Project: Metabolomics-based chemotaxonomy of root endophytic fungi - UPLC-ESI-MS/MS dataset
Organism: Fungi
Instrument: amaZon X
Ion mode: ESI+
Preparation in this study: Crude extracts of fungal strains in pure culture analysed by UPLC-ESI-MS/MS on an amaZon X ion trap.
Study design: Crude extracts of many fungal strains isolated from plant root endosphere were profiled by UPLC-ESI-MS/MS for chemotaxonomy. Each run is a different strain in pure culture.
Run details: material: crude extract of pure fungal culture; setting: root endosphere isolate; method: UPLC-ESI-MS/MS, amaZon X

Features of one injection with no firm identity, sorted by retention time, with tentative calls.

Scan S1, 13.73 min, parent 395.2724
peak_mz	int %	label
171.118	7.1	C13H15+
173.105	10.3
185.028	6.0
199.111	10.1	C14H15O+ (C11H20N2O lost)
211.130	9.3
228.065	6.7
241.135	10.0	C15H17N2O+ (C10H18O lost)
251.166	24.0
252.158	7.8
253.210	14.1
265.139	7.5
267.175	10.2	C19H23O+ (C6H12N2O lost)
268.150	36.1
269.191	50.7	C19H25O+ (C6H10N2O lost)
270.139	8.6
271.170	10.9	C18H23O2+ (C7H12N2 lost)
283.201	9.4
293.235	34.9
294.110	8.0
297.193	7.6	C19H25N2O+ (C6H10O lost)
307.196	22.0
311.189	100.0
312.169	23.0
325.213	19.6
335.197	14.2
337.265	6.8	C23H33N2+ (C2H2O2 lost)
377.261	95.4	C25H33N2O+ (H2O lost)
378.294	34.5
Identity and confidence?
Tentative composition C25H35N2O2+.
Structure candidates for C25H34N2O2 [M+H]+, most likely first: 0.39 CC(=CC=CC1C(C)C=CC2CC(C)C(O)C(C)C21)C(=O)NCc1cccnc1; 0.05 Cc1nn(C)cc1C=C1CC2C3CC=C4CC(O)CCC4(C)C3CCC2(C)C1=O; 0.04 Cc1c(C=C2CC3C4CC=C5CC(O)CCC5(C)C4CCC3(C)C2=O)cnn1C; 0.52 none of these

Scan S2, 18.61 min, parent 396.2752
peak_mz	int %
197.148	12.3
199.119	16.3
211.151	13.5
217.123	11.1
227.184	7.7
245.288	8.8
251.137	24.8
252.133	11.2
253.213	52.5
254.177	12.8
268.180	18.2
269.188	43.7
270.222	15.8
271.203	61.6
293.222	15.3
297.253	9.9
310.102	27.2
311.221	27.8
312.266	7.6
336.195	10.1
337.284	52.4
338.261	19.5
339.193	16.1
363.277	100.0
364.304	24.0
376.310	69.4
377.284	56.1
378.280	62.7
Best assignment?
Tentative composition C22H38NO5+. Some main peaks are unassigned, so the spectrum may be mixed.
